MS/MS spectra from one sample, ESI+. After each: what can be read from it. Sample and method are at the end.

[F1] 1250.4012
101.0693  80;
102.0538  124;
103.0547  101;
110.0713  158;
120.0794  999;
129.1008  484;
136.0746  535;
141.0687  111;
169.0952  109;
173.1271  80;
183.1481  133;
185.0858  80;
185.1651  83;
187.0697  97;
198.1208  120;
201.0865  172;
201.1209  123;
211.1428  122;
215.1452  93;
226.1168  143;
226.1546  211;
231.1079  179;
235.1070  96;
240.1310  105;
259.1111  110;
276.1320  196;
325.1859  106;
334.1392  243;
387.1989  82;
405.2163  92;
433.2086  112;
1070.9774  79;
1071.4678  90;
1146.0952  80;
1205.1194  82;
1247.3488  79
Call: By mass alone: 141.0687 C11H9+, 103.0547 C8H7+, 102.0538 C4H8NO2+, 101.0693 C4H9N2O+. No formula scored well. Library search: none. Observed at 6.6 min.

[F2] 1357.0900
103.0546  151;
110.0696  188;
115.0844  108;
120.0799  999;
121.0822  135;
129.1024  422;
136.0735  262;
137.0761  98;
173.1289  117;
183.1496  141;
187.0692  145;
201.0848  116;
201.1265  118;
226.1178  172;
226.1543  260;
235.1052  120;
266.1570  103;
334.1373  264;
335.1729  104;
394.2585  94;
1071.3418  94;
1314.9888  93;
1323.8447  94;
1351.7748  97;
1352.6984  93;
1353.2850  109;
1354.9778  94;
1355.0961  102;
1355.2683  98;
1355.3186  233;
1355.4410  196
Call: By mass alone: 103.0546 C8H7+. No formula scored well. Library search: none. Observed at 6.6 min.

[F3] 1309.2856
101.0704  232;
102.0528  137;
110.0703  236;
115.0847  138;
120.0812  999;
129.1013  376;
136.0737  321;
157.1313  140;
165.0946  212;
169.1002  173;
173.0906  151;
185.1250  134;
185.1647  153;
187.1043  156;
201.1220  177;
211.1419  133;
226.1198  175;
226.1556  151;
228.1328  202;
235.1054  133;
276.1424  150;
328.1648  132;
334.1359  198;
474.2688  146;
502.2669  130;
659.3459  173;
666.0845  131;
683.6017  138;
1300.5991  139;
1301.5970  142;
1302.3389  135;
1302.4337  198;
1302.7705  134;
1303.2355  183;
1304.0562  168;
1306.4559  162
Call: By mass alone: 169.1002 C13H13+, 115.0847 C5H11N2O+, 101.0704 C4H9N2O+. No formula scored well. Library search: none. Observed at 6.6 min.

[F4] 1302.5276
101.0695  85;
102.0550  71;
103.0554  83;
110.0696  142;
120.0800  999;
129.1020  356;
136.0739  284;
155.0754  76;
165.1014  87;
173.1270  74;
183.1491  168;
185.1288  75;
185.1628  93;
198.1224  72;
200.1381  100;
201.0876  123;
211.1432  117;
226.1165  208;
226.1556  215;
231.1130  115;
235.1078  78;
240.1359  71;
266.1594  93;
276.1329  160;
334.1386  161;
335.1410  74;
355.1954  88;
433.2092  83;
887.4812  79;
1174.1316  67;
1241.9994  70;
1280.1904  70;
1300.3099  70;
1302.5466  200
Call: By mass alone: 102.0550 C4H8NO2+, 101.0695 C4H9N2O+. No formula scored well. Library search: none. Observed at 6.6 min.

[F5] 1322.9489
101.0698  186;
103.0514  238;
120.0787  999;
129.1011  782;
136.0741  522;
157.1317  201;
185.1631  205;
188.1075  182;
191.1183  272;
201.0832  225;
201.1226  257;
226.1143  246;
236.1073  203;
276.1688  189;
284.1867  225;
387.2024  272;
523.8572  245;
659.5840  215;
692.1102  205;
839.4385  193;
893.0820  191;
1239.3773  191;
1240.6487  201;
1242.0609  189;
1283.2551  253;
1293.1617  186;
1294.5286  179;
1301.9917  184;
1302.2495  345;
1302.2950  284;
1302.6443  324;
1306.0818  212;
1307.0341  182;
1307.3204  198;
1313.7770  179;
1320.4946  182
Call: By mass alone: 101.0698 C4H9N2O+. No formula scored well. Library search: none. Observed at 6.6 min.

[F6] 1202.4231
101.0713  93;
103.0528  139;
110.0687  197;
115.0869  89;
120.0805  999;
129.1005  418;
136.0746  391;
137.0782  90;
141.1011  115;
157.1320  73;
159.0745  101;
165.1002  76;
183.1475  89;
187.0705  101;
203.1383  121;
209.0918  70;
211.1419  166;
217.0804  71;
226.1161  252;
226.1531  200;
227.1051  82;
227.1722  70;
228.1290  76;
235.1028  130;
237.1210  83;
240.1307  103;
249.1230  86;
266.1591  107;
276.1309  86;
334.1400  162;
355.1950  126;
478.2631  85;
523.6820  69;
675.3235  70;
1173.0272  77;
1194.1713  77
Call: By mass alone: 115.0869 C5H11N2O+, 101.0713 C4H9N2O+. No formula scored well. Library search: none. Observed at 6.6 min.

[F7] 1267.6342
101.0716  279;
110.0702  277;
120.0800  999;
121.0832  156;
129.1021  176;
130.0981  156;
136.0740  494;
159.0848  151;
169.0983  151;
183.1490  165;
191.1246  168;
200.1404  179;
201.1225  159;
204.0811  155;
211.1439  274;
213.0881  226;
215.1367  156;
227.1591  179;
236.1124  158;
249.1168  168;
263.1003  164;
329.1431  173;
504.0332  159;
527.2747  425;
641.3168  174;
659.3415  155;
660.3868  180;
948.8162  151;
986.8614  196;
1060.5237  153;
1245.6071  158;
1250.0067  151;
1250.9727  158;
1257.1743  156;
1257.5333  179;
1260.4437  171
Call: No formula scored well. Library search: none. Observed at 6.6 min.

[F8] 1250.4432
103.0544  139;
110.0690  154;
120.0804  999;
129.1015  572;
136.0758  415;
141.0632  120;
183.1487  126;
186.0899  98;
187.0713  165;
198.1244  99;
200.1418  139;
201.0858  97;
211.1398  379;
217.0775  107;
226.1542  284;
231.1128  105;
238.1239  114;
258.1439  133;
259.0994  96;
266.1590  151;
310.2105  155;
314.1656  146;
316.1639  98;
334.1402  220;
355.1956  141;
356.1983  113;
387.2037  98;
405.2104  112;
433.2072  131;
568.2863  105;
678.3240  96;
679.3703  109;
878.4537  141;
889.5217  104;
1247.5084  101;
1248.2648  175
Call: By mass alone: 136.0758 C8H10NO+, 103.0544 C8H7+. No formula scored well. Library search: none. Observed at 6.6 min.

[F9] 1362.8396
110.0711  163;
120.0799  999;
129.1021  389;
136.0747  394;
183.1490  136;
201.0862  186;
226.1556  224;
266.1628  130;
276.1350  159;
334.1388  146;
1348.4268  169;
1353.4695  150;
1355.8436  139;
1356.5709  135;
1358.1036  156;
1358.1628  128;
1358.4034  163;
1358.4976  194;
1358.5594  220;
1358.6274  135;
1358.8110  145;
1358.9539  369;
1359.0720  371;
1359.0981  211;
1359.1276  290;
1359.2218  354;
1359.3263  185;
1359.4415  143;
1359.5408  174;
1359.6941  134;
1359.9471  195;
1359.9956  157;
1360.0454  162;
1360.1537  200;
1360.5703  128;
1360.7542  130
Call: No formula scored well. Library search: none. Observed at 6.6 min.

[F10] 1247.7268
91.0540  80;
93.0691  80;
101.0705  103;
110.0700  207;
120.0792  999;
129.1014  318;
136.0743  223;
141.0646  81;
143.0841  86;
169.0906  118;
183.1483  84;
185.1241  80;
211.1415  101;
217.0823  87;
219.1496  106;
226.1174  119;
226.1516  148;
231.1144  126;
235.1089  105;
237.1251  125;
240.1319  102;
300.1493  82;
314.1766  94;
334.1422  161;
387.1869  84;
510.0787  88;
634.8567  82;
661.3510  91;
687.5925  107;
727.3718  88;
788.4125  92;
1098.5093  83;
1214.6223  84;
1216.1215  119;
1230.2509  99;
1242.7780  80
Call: By mass alone: 141.0646 C6H9N2O2+, 101.0705 C4H9N2O+, 93.0691 C7H9+, 91.0540 C7H7+. No formula scored well. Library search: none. Observed at 6.6 min.

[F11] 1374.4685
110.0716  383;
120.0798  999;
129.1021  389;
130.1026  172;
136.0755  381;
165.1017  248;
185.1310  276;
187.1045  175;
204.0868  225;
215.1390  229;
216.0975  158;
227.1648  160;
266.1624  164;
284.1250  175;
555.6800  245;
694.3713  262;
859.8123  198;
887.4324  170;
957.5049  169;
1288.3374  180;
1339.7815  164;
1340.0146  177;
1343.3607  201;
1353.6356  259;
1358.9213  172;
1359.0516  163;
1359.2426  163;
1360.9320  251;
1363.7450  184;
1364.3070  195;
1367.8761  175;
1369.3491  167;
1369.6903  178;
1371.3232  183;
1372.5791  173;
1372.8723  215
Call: By mass alone: 136.0755 C8H10NO+. No formula scored well. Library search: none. Observed at 6.7 min.

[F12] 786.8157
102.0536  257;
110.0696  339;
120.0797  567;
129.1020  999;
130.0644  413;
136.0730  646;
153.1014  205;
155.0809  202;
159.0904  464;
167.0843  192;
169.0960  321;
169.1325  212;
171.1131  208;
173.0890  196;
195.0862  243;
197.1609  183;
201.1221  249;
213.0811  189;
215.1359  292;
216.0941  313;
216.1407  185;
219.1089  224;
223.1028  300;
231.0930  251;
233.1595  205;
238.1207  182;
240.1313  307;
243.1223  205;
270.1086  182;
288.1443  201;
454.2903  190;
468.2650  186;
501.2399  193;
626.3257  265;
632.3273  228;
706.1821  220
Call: By mass alone: 159.0904 C10H11N2+, 130.0644 C9H8N+, 102.0536 C4H8NO2+. No formula scored well. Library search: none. Observed at 6.7 min.

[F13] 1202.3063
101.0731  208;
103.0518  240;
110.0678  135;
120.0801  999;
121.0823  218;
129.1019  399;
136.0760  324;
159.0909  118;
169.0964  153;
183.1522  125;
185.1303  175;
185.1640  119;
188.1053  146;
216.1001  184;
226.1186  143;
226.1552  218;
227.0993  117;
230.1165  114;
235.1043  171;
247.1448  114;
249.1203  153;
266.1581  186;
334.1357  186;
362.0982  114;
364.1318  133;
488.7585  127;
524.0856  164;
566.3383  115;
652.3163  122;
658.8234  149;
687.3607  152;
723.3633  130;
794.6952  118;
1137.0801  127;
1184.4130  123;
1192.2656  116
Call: By mass alone: 136.0760 C8H10NO+. No formula scored well. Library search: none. Observed at 6.7 min.

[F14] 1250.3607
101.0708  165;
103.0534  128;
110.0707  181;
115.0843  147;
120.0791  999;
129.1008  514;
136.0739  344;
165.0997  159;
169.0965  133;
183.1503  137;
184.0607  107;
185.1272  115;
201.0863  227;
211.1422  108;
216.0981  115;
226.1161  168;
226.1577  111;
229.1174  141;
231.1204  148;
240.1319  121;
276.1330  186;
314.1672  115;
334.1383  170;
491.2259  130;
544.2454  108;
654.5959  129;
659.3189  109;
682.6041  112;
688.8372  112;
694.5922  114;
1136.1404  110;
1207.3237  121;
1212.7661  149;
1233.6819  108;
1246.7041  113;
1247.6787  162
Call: By mass alone: 103.0534 C8H7+, 101.0708 C4H9N2O+. No formula scored well. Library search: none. Observed at 6.7 min.

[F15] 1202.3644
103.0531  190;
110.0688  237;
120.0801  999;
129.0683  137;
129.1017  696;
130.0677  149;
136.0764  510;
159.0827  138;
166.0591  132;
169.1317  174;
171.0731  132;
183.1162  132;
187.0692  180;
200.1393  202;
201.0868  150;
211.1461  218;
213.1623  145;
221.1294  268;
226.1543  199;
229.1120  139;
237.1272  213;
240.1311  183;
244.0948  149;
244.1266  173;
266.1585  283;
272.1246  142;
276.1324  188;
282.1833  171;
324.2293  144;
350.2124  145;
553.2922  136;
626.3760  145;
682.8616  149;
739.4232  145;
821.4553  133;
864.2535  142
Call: By mass alone: 103.0531 C8H7+. No formula scored well. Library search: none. Observed at 6.8 min.

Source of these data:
Sample origin: Mus musculus
MS platform: maXis
Preparation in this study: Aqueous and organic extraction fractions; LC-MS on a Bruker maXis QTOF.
Run details: extract: aqueous
Dataset: Mouse dataset
Keywords: Mouse
MassIVE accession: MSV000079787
